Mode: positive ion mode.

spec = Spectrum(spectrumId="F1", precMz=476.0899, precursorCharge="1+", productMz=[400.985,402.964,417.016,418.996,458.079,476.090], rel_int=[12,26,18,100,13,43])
Precursor loses H2O to 458.079, C3H9N to 417.016. No formula scored well. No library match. Retention 9.4 min.

spec = Spectrum(spectrumId="F2", precMz=320.2952, productMz=[85.101,107.086,113.060,135.080,194.154,261.222,285.149,303.160,303.195,320.295], rel_int=[15,2,4,3,6,4,5,4,2,100], annotation=["C6H13+","C8H11+","","C9H11O+","C12H20NO+","C18H29O+ loss of C3H9N","","","","C21H38NO+ precursor"])
Tentatively benzyl-(2-hydroxydodecyl)-dimethylazanium, CCCCCCCCCCC(O)C[N+](C)(C)Cc1ccccc1 or a related isomer (C21H38NO, [M]+). A better scan would help confirm this. Retention 9.3 min.
Ranked candidates for C21H38NO [M]+: benzyl-(2-hydroxydodecyl)-dimethylazanium, CCCCCCCCCCC(O)C[N+](C)(C)Cc1ccccc1 0.51; something else 0.49

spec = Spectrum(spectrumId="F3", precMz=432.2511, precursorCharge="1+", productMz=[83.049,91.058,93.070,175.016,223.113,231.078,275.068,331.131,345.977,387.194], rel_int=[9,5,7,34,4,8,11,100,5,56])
Precursor loses C2H7N to 387.194. By mass alone: 93.070 C7H9+, 83.049 C5H7O+. Tentative formulas, best first: C21H39NO6P+, score 0.36. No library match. Retention 9.6 min.

spec = Spectrum(spectrumId="F4", precMz=217.1436, precursorCharge="1+", productMz=[77.006,79.054,83.086,97.101,107.086,125.096,135.081,153.091,157.122,203.128], rel_int=[11,8,26,85,30,100,22,20,10,59], annotation=["","C6H7+","C6H11+","C7H13+","C8H11+","C8H13O+ loss of C3H8O3","C9H11O+ loss of C2H10O3","C9H13O2+ loss of C2H8O2","C9H17O2+ from *CCCCCCCC(=O)OC","C10H19O4+ loss of CH2"])
Likely Dimethyl azelate, COC(=O)CCCCCCCC(=O)OC (C11H20O4, [M+H]+). Retention 9.4 min.
Ranked candidates for C11H20O4 [M+H]+: Dimethyl azelate, COC(=O)CCCCCCCC(=O)OC 0.71; 10-Methoxy-10-oxodecanoic acid, COC(=O)CCCCCCCCC(=O)O 0.04; something else 0.25

spec = Spectrum(spectrumId="F5", precMz=303.2645, precursorCharge="1+", productMz=[81.070,95.086,107.086,163.148,173.133,180.175,181.159,226.180,258.207,259.191], rel_int=[4,4,4,8,4,9,5,100,18,11], annotation=["C6H9+","C7H11+","C8H11+","C12H19+","","","","C13H24NO2+ loss of C3H11NO","C14H28NO3+ loss of C2H7N",""])
Best ion formula, uncertain: C16H35N2O3+. Retention 9.2 min.

spec = Spectrum(spectrumId="F6", precMz=348.2900, productMz=[85.101,88.076,118.086,144.102,162.113,171.117,222.149,271.170,313.176,331.190], rel_int=[21,22,100,13,36,14,13,18,13,18], annotation=["C6H13+","C4H10NO+","C5H12NO2+","C7H14NO2+","","C13H15+","C13H20NO2+","","",""])
Best ion formula, uncertain: C22H38NO2+. Retention 9.3 min.

spec = Spectrum(spectrumId="F7", precMz=353.2305, precursorCharge="1+", productMz=[95.086,97.065,103.075,107.086,109.101,119.086,121.101,123.081,251.047,353.232], rel_int=[11,11,82,11,13,9,12,13,16,100], annotation=["C7H11+","C6H9O+","C5H11O2+","C8H11+","C8H13+","C9H11+","C9H13+","C8H11O+","","C18H34NaO5+ precursor"])
Ion C18H34NaO5+, likely [M+Na]+ of C18H34O5; structure open. A better scan would help confirm this. Retention 9.2 min.

spec = Spectrum(spectrumId="F8", precMz=329.3166, precursorCharge="1+", productMz=[98.984,174.992,268.264], rel_int=[52,6,100], annotation=["","","C17H34NO+ loss of C2H7NO"])
Tentatively N,N-dimethyl-3-(tetradecanoylamino)propan-1-amine oxide, CCCCCCCCCCCCCC(=O)NCCC[N+](C)(C)[O-] or a related isomer (C19H40N2O2, [M+H]+). Class: Fatty Acyls. Retention 9.5 min.
Ranked candidates for C19H40N2O2 [M+H]+: N,N-dimethyl-3-(tetradecanoylamino)propan-1-amine oxide, CCCCCCCCCCCCCC(=O)NCCC[N+](C)(C)[O-] 0.70; something else 0.30

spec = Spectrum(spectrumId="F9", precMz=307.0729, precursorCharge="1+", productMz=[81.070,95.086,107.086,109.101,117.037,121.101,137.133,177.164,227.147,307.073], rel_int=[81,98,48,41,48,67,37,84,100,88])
By mass alone: 121.101 C9H13+, 109.101 C8H13+, 107.086 C8H11+, 95.086 C7H11+, 81.070 C6H9+. No formula scored well. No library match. Retention 9.2 min.

spec = Spectrum(spectrumId="F10", precMz=351.2169, precursorCharge="1+", productMz=[81.070,83.086,95.086,107.086,109.101,119.086,121.101,123.081,333.205,351.215], rel_int=[34,37,43,48,68,33,40,36,63,100], annotation=["C6H9+","C6H11+","C7H11+","C8H11+","C8H13+","C9H11+","C9H13+","C8H11O+","","C20H31O5+ precursor"])
Ion C20H31O5+, likely [M+H]+ of C20H30O5; structure open. Retention 9.3 min.

spec = Spectrum(spectrumId="F11", precMz=293.1749, precursorCharge="1+", productMz=[111.044,121.101,123.080,145.101,153.055,156.996,248.210,251.038,275.165,293.175], rel_int=[22,22,21,21,29,100,19,28,40,37], annotation=["C6H7O2+","C9H13+","C8H11O+","C11H13+","C8H9O3+","","","","C17H23O3+ loss of H2O","C17H25O4+ precursor"])
The ion is C17H25O4+. A better scan would help confirm this. Retention 9.0 min.

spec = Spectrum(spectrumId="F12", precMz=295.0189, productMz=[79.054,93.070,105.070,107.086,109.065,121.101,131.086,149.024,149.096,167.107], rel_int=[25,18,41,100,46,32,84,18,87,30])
By mass alone: 93.070 C7H9+, 79.054 C6H7+. No formula scored well. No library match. Retention 9.3 min.

spec = Spectrum(spectrumId="F13", precMz=193.1587, productMz=[81.070,93.070,95.086,109.101,119.049,119.086,120.053,133.101,175.148,193.159], rel_int=[22,18,35,19,58,27,100,33,71,75], annotation=["C6H9+","C7H9+","C7H11+ loss of C6H10O","C8H13+ loss of C5H8O","","C9H11+ loss of C4H10O","","C10H13+ loss of C3H8O","C13H19+ loss of H2O","C13H21O+ precursor"])
The ion is C13H21O+. Possibly formed in the source. Retention 9.4 min.

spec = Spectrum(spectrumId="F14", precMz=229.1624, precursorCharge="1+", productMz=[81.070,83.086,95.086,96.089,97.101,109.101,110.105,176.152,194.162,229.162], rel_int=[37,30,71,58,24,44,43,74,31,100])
Best ion formula, uncertain: C13H25OS+. Retention 9.4 min.

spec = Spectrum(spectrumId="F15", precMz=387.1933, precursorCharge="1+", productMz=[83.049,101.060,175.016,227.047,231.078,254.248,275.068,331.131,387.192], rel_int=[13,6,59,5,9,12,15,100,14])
Best ion formula, uncertain: C21H27N2O5+. Retention 9.7 min.

spec = Spectrum(spectrumId="F16", precMz=335.1857, precursorCharge="1+", productMz=[81.070,95.086,119.086,159.117,201.164,229.159,257.153,317.175,317.212,335.185], rel_int=[42,43,46,44,48,48,53,54,66,100], annotation=["C6H9+","C7H11+","C9H11+","C12H15+","C15H21+","C16H21O+","C17H21O2+ loss of C2H6O3","C19H25O4+ loss of H2O","","C19H27O5+ precursor"])
The ion is C19H27O5+. Retention 9.0 min.

spec = Spectrum(spectrumId="F17", precMz=504.3198, precursorCharge="1+", productMz=[85.101,89.060,95.086,107.086,121.101,133.086,177.112,239.149,257.248,407.337], rel_int=[16,100,5,5,5,58,12,27,7,97], annotation=["C6H13+","C4H9O2+","C7H11+","C8H11+","C9H13+","C6H13O3+","C8H17O4+","C10H23O6+","C16H33O2+","C22H47O6+ loss of H3NO3S"])
[M+NH4]+ of C22H46O9S; probably C12-alkyl-5-ethoxy-sulfate, CCCCCCCCCCCCOCCOCCOCCOCCOCCOS(=O)(=O)O or a near isomer. Class: Organic sulfuric acids and derivatives. Retention 9.3 min.
Ranked candidates for C22H46O9S [M+NH4]+: C12-alkyl-5-ethoxy-sulfate, CCCCCCCCCCCCOCCOCCOCCOCCOCCOS(=O)(=O)O 0.72; something else 0.28

spec = Spectrum(spectrumId="F18", precMz=211.1693, precursorCharge="1+", productMz=[81.070,83.086,95.086,97.101,109.101,119.086,133.101,175.148,193.159,211.169], rel_int=[49,31,100,23,59,33,37,61,23,24], annotation=["C6H9+","C6H11+","C7H11+","C7H13+","C8H13+","","C10H13+ loss of C3H10O2","C13H19+ loss of 2 H2O","C13H21O+ loss of H2O","C13H23O2+ precursor"])
Likely the lipid FA 13:1;O (C13H24O3, [M+H-H2O]+). Retention 9.4 min.

spec = Spectrum(spectrumId="F19", precMz=674.5054, precursorCharge="1+", productMz=[99.080,115.076,117.091,175.133,233.175], rel_int=[5,14,100,41,14], annotation=["C6H11O+","C6H11O2+","C6H13O2+","C9H19O3+","C12H25O4+"])
Likely PPG (11), CC(O)COC(C)COC(C)COC(C)COC(C)COC(C)COC(C)COC(C)COC(C)COC(C)COC(C)CO (C33H68O12, [M+NH4]+). Class: Organooxygen compounds. Retention 9.6 min.
Ranked candidates for C33H68O12 [M+NH4]+: PPG (11), CC(O)COC(C)COC(C)COC(C)COC(C)COC(C)COC(C)COC(C)COC(C)COC(C)COC(C)CO 0.70; something else 0.30

spec = Spectrum(spectrumId="F20", precMz=638.3021, precursorCharge="1+", productMz=[87.044,105.055,155.070,173.081,191.092,241.107,259.118,277.129,345.155,363.166], rel_int=[30,5,100,19,9,13,25,6,17,6], annotation=["C4H7O2+","C4H9O3+","C8H11O3+","C8H13O4+","C8H15O5+","C12H17O5+","C12H19O6+","C12H21O7+","C16H25O8+","C16H27O9+"])
Likely CC(O)CC(=O)OC(C)CC(=O)OC(C)CC(=O)OC(C)CC(=O)OC(C)CC(=O)OC(C)CC(=O)OC(C)CC(=O)O (C28H44O15, [M+NH4]+). Class: Carboxylic acids and derivatives. Retention 8.9 min.
Ranked candidates for C28H44O15 [M+NH4]+: CC(O)CC(=O)OC(C)CC(=O)OC(C)CC(=O)OC(C)CC(=O)OC(C)CC(=O)OC(C)CC(=O)OC(C)CC(=O)O 0.75; something else 0.25

spec = Spectrum(spectrumId="F21", precMz=319.2958, precursorCharge="1+", productMz=[81.070,95.086,109.101,113.060,114.063,119.086,210.185,242.212,255.243,301.180], rel_int=[5,8,6,16,9,4,15,100,9,5], annotation=["C6H9+","C7H11+","C8H13+","C6H9O2+","","C9H11+","","C14H28NO2+ loss of C3H11NO","C15H31N2O+ loss of C2H8O2",""])
Best ion formula, uncertain: C17H39N2O3+. Another ion of the same compound would help confirm this. Retention 9.4 min.

spec = Spectrum(spectrumId="F22", precMz=451.1647, precursorCharge="1+", productMz=[83.049,117.010,165.031,175.016,331.131,377.092,387.193,395.102,433.154,451.164], rel_int=[24,21,27,41,100,29,33,49,29,50], annotation=["C5H7O+","","C5H10O4P+","C6H8O4P+","","C15H23O7P2+ loss of C4H10O","","C15H25O8P2+ loss of C4H8","C19H31O7P2+ loss of H2O","C19H33O8P2+ precursor"])
Best ion formula, uncertain: C19H33O8P2+. Retention 9.0 min.

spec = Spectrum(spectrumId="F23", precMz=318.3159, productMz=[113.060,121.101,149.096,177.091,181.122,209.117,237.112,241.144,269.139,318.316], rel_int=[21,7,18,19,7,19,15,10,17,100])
By mass alone: 121.101 C9H13+, 113.060 C6H9O2+. No formula scored well. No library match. Retention 9.6 min.

spec = Spectrum(spectrumId="F24", precMz=307.2482, productMz=[81.070,85.101,95.086,109.101,115.112,117.091,121.101,135.081,173.154,289.180], rel_int=[48,62,60,36,90,59,37,36,100,59], annotation=["C6H9+","C6H13+","C7H11+","C8H13+","C7H15O+","C6H13O2+","C9H13+","C9H11O+","C10H21O2+",""])
Ion C16H35O5+, likely [M+H]+ of C16H34O5; structure open. Retention 9.2 min.

spec = Spectrum(spectrumId="F25", precMz=396.2377, precursorCharge="1+", productMz=[143.086,181.101,199.112,315.197,329.176,333.207,343.191,347.187,361.202,379.213], rel_int=[40,73,89,39,39,53,39,43,100,48], annotation=["C11H11+","C14H13+","C14H15O+","C20H27O3+ loss of CH7NO3","C20H25O4+ loss of CH9NO2","C20H29O4+ loss of CH5NO2","C21H27O4+ loss of 2 H2O + NH3","C20H27O5+ loss of CH7NO","C21H29O5+ loss of H2O + NH3","C21H31O6+ loss of NH3"])
Best ion formula, uncertain: C21H34NO6+. Retention 9.3 min.

spec = Spectrum(spectrumId="F26", precMz=311.1855, productMz=[103.075,111.044,153.055,181.050,191.107,209.117,237.112,255.123,293.176,311.188], rel_int=[5,5,9,4,5,100,77,16,7,6], annotation=["C5H11O2+","C6H7O2+","C8H9O3+","C9H9O4+","C12H15O2+","C12H17O3+","C13H17O4+ loss of C4H10O","C13H19O5+ loss of C4H8","C17H25O4+ loss of H2O","C17H27O5+ precursor"])
Ion C17H27O5+, likely [M+H]+ of C17H26O5; structure open. Retention 9.4 min.

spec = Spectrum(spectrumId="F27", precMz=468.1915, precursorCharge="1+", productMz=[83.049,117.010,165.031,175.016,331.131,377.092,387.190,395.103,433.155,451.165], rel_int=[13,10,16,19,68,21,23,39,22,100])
Precursor loses NH3 to 451.165, H2O + NH3 to 433.155. By mass alone: 83.049 C5H7O+. No formula scored well. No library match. Retention 9.0 min.

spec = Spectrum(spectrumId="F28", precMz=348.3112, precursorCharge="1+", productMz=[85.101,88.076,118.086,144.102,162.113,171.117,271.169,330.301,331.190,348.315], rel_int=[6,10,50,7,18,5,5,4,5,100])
Tentative formulas, best first: C19H42NO4+, score 0.90. If C19H42NO4+: fragment formulas: 330.301 C19H40NO3+, 162.113 C7H16NO3+, 144.102 C7H14NO2+, 118.086 C5H12NO2+, 88.076 C4H10NO+, 85.101 C6H13+. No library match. Retention 9.2 min.

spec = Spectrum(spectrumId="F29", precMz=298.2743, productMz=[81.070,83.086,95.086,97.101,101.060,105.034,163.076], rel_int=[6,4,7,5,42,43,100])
The ion is C18H36NO2+. Retention 9.6 min.

spec = Spectrum(spectrumId="F30", precMz=578.3537, precursorCharge="1+", productMz=[83.086,97.101,125.096,175.097,189.112,213.112,227.128,355.212,373.223,525.307], rel_int=[50,50,86,50,86,52,100,50,63,51], annotation=["C6H11+","C7H13+","C8H13O+","C8H15O4+","C9H17O4+","C11H17O4+","C12H19O4+","C19H31O6+","C19H33O7+","C28H45O9+ loss of 2 H2O + NH3"])
Best ion formula, uncertain: C28H52NO11+. Retention 9.4 min.

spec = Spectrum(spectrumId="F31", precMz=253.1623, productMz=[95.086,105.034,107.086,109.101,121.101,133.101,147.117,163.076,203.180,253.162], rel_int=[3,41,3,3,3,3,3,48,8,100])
By mass alone: 147.117 C11H15+, 133.101 C10H13+, 121.101 C9H13+, 109.101 C8H13+, 107.086 C8H11+, 95.086 C7H11+. No formula scored well. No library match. Retention 9.5 min.

spec = Spectrum(spectrumId="F32", precMz=386.2541, precursorCharge="1+", productMz=[87.044,107.086,109.101,121.065,123.081,177.128,207.102,263.165,337.165,351.217], rel_int=[39,25,22,39,27,51,100,30,25,25], annotation=["C4H7O2+","C8H11+","C8H13+","C8H9O+","C8H11O+","C12H17O+","C12H15O3+","","","C20H31O5+ loss of H2O + NH3"])
Tentatively Cc1cc(CCC(=O)OCCOCCOCCO)cc(C(C)(C)C)c1O (C20H32O6, [M+NH4]+). Class: Benzene and substituted derivatives. Retention 9.0 min.
Ranked candidates for C20H32O6 [M+NH4]+: Cc1cc(CCC(=O)OCCOCCOCCO)cc(C(C)(C)C)c1O 0.53; something else 0.47

spec = Spectrum(spectrumId="F33", precMz=606.3488, precursorCharge="1+", productMz=[97.101,125.096,189.112,213.112,227.128,383.207,401.217,415.233,553.300,571.311], rel_int=[29,44,46,40,100,41,55,25,28,23], annotation=["C7H13+","C8H13O+","C9H17O4+","C11H17O4+","C12H19O4+","C20H31O7+","C20H33O8+","C21H35O8+","C29H45O10+ loss of 2 H2O + NH3","C29H47O11+ loss of H2O + NH3"])
Best ion formula, uncertain: C29H52NO12+. Retention 9.5 min.

spec = Spectrum(spectrumId="F34", precMz=307.1903, precursorCharge="1+", productMz=[95.086,107.086,109.101,123.081,177.091,219.102,261.234,289.180,289.226,307.189], rel_int=[16,19,14,14,16,24,20,27,100,58], annotation=["C7H11+","C8H11+","C8H13+","C8H11O+","C11H13O2+","C13H15O3+ loss of C5H12O","","C18H25O3+ loss of H2O","","C18H27O4+ precursor"])
The ion is C18H27O4+. Retention 9.0 min.

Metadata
Source given for the study: environmental samples
Mass spectrometer: Q Exactive
Study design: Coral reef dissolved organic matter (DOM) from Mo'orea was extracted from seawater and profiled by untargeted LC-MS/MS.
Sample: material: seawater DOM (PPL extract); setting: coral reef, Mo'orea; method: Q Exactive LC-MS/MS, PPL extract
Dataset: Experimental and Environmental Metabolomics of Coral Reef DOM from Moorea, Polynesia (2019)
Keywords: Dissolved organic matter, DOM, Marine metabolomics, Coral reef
